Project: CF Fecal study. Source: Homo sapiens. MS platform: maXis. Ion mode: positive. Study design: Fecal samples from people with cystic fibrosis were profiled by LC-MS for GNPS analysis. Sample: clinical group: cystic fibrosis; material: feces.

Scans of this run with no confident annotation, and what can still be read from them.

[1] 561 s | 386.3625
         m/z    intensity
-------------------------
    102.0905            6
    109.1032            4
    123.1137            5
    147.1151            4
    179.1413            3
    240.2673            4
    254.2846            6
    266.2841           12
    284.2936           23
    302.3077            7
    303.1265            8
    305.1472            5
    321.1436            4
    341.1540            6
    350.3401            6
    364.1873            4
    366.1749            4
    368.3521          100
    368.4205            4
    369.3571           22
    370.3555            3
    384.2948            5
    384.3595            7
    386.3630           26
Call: Precursor loses H2O to 368.3521. Candidate ion formulas, none certain: C23H48NO3+, score 0.96. The first would be C23H47NO3 as [M+H]+. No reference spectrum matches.

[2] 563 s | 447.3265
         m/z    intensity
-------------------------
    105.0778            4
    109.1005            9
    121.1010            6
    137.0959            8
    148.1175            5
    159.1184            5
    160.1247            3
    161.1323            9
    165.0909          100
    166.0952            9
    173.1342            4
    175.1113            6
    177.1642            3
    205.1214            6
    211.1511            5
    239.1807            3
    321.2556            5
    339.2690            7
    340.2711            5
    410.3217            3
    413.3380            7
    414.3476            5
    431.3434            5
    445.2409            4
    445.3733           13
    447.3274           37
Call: By mass alone: 161.1323 C12H17+, 121.1010 C9H13+, 109.1005 C8H13+. Candidate ion formulas, none certain: C31H43O2+, score 0.58. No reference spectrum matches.

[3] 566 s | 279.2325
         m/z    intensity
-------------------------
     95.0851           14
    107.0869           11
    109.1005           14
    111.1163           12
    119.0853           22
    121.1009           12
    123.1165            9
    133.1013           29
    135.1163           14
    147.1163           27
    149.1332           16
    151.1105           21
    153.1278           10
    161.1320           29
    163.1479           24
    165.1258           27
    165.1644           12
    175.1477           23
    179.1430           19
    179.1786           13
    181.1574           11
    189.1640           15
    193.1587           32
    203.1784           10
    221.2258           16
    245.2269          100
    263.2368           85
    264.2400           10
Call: Composition C18H31O2+; not identified further. (p = 1.00)

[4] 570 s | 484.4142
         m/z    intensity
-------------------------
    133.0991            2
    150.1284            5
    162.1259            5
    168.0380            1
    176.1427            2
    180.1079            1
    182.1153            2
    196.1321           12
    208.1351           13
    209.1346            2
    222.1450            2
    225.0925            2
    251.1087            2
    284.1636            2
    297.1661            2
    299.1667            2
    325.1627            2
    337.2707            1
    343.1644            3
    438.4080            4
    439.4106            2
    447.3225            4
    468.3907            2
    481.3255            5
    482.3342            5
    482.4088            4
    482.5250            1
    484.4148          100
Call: Precursor loses CH2O2 to 438.4080. By mass alone: 150.1284 C10H16N+. Formula: undetermined. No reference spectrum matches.

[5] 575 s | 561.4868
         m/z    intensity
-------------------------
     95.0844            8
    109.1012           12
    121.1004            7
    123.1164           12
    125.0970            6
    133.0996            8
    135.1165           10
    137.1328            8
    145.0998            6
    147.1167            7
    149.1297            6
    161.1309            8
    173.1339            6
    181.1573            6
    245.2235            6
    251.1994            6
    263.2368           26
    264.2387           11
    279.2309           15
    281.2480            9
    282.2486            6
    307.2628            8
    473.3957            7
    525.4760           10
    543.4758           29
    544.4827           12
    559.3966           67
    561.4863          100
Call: Precursor loses H2O to 543.4758. Best ion formula, uncertain: C36H65O4+. (p = 0.87)

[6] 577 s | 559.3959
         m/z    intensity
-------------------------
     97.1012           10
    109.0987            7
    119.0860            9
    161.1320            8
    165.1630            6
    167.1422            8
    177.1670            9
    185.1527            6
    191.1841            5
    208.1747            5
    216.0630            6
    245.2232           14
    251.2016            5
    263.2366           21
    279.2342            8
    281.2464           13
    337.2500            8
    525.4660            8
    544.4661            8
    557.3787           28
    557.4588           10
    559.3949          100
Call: By mass alone: 161.1320 C12H17+, 119.0860 C9H11+, 97.1012 C7H13+. Candidate ion formulas, none certain: C29H55N2O8+, score 0.25. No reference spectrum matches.

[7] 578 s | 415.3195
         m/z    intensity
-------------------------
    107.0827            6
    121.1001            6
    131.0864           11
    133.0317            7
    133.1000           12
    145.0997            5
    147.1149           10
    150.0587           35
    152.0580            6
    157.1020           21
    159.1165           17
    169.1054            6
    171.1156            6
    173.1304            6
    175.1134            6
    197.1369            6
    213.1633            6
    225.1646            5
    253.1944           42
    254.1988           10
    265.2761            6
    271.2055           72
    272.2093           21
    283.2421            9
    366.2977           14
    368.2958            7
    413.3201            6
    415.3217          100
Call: By mass alone: 159.1165 C12H15+, 157.1020 C12H13+, 131.0864 C10H11+. Formula: undetermined. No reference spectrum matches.

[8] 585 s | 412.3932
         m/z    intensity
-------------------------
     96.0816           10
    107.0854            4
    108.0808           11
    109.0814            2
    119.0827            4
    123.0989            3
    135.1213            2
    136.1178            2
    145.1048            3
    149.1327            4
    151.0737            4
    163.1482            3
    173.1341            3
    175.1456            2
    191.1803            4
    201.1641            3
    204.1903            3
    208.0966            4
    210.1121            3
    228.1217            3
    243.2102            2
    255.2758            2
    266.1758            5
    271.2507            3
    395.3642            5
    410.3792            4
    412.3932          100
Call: By mass alone: 149.1327 C11H17+, 108.0808 C7H10N+, 96.0816 C6H10N+. Formula: undetermined. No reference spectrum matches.

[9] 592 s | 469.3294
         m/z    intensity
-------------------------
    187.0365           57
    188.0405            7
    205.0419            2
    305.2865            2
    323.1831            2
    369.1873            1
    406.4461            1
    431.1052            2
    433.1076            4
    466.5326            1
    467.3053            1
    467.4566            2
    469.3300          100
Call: Best ion formula, uncertain: C28H46NaO4+. This ion alone may not settle the call. (p = 0.88)

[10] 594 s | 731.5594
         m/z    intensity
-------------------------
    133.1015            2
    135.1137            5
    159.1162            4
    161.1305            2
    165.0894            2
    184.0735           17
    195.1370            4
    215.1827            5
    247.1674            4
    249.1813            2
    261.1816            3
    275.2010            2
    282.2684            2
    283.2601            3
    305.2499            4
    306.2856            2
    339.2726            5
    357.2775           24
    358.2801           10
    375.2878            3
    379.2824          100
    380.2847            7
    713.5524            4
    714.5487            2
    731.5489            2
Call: Likely formula C48H74O5 ([M+H]+, ion C48H75O5+). (p = 0.74).
Structure candidates for C48H74O5 [M+H]+, most likely first: CCC=CCC=CCC=CCC=CCC=CCC=CCCCCC(=O)OC1CCC2(C)C(CCC3C2CC(O)C2(C)C(C(C)CCC(=O)O)CCC32)C1: 39% | none of these: 61%

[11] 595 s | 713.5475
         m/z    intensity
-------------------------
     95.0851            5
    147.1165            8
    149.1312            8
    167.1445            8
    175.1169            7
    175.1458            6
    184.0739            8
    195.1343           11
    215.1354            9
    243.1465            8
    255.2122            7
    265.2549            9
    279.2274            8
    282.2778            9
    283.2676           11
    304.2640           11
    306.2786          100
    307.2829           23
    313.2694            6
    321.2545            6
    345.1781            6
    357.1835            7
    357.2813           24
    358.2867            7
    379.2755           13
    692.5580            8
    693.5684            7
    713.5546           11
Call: Best ion formula, uncertain: C48H73O4+. This ion alone may not settle the call. Some main peaks are unassigned, so the spectrum may be mixed.

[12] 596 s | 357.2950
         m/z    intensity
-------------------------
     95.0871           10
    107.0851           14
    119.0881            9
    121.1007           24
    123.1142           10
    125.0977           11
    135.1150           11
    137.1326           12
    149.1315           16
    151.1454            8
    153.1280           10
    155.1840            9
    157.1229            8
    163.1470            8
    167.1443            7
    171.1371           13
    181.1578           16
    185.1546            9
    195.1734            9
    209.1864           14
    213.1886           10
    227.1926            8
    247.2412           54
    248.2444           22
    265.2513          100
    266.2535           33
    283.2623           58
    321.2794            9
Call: By mass alone: 149.1315 C11H17+, 121.1007 C9H13+, 107.0851 C8H11+. Formula: undetermined. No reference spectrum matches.

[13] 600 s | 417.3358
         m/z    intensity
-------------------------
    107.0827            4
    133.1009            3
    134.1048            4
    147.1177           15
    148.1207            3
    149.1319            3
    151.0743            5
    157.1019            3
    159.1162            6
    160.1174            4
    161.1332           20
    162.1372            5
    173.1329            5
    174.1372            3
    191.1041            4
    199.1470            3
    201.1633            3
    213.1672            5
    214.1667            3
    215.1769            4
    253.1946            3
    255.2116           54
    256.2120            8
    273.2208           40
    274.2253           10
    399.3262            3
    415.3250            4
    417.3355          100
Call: Tentatively Tigogenin, CC1CCC2(OC1)OC1CC3C4CCC5CC(O)CCC5(C)C4CCC3(C)C1C2C (C27H44O3, [M+H]+). (p = 0.55).
Structure candidates for C27H44O3 [M+H]+, most likely first: Tigogenin, CC1CCC2(OC1)OC1CC3C4CCC5CC(O)CCC5(C)C4CCC3(C)C1C2C: 55% | CC1CCC2(OC1)OC1CC3C4CCC5CCC(O)CC5(C)C4CCC3(C)C1C2C: 9% | CC1=C(CCC(C)CO)OC2CC3C4CCC5CC(O)CCC5(C)C4CCC3(C)C12: 3% | none of these: 33%

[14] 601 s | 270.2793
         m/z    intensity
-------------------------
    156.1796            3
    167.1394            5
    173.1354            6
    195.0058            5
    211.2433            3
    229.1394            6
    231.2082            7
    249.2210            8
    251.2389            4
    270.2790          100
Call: Composition C17H36NO+; not identified further. A better scan would help confirm this.

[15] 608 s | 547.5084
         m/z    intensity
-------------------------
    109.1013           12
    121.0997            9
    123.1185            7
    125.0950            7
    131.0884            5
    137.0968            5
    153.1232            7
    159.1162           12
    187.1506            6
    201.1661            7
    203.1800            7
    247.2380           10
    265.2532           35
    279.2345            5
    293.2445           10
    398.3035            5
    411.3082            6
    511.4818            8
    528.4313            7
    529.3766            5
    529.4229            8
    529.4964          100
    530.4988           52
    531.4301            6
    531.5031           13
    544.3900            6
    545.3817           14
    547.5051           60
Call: Precursor loses H2O to 529.4964. Likely formula C36H66O3 ([M+H]+, ion C36H67O3+). (p = 0.73)

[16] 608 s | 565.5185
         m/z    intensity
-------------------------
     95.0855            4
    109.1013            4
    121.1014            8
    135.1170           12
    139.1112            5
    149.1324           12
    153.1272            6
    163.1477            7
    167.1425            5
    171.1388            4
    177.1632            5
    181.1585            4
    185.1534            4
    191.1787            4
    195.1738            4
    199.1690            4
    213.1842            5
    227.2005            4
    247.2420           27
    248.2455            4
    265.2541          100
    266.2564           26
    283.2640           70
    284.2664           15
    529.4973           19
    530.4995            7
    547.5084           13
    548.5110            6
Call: Precursor loses H2O to 547.5084, 2 H2O to 529.4973. Composition C36H69O4+; not identified further. Class: Fatty Acyls. (p = 1.00)

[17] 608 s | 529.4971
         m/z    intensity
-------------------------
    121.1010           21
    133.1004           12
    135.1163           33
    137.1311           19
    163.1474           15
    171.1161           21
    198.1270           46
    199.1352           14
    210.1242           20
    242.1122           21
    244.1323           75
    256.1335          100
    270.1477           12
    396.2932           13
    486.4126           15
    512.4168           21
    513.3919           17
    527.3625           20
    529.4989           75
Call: By mass alone: 171.1161 C13H15+, 135.1163 C10H15+, 121.1010 C9H13+. Formula: undetermined. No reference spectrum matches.

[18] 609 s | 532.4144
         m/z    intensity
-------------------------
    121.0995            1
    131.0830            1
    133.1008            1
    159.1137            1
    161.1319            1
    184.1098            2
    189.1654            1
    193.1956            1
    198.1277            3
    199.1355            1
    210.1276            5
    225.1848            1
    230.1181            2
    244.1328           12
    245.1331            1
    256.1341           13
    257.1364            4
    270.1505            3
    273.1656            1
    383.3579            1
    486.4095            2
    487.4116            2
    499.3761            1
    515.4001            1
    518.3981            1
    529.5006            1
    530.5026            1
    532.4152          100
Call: Precursor loses CH2O2 to 486.4095. By mass alone: 161.1319 C12H17+, 133.1008 C10H13+. Formula: undetermined. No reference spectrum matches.

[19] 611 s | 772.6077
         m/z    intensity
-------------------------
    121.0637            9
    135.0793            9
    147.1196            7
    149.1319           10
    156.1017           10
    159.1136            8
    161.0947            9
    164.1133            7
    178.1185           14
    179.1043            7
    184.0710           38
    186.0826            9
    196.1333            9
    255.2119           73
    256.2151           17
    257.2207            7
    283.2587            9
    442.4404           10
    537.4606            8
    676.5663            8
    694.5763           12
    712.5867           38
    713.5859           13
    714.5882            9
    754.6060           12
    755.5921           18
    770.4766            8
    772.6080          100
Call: Precursor loses C2H4O2 to 712.5867. By mass alone: 149.1319 C11H17+. Formula: undetermined. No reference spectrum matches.
